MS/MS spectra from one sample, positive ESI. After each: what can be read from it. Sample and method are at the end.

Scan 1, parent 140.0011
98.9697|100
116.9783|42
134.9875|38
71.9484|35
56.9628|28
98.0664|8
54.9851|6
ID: Likely inorganic or metal-containing ion. Estimated probability 0.80. Eluted at 10 s.

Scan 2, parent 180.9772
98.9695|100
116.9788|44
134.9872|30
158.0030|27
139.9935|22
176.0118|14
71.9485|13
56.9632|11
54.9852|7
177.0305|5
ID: Likely inorganic or metal-containing ion. Estimated probability 0.80. Eluted at 12 s.

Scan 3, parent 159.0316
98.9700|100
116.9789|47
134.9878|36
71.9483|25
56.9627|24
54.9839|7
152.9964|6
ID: Likely inorganic or metal-containing ion. Estimated probability 0.80. Eluted at 15 s.

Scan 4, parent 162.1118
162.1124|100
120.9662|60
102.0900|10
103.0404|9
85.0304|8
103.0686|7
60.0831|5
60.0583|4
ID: Composition C7H16NO3+; not identified further. This scan alone may not settle the call. Eluted at 22 s.

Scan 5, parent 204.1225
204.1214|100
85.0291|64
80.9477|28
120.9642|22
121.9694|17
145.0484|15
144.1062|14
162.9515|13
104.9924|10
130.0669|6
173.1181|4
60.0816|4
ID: Composition C9H18NO4+; not identified further. Eluted at 23 s.

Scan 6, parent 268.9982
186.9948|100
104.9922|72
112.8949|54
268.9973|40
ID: Likely salt cluster ion: C6H9O6Na4+. Estimated probability 0.97. Eluted at 23 s.

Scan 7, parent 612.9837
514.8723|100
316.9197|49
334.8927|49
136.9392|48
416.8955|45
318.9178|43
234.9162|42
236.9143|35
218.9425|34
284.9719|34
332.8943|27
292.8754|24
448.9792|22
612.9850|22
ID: Likely inorganic or metal-containing ion. Estimated probability 0.80. Eluted at 24 s.

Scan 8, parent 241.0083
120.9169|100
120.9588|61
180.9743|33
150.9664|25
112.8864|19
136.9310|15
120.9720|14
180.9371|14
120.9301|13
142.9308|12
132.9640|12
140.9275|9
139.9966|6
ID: Likely inorganic or metal-containing ion. Estimated probability 0.80. Eluted at 24 s.

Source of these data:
Source: Mus musculus
Treatment: maternal Mediterranean high-fat diet, no BPA
Time: 10 months
Material: plasma
Project: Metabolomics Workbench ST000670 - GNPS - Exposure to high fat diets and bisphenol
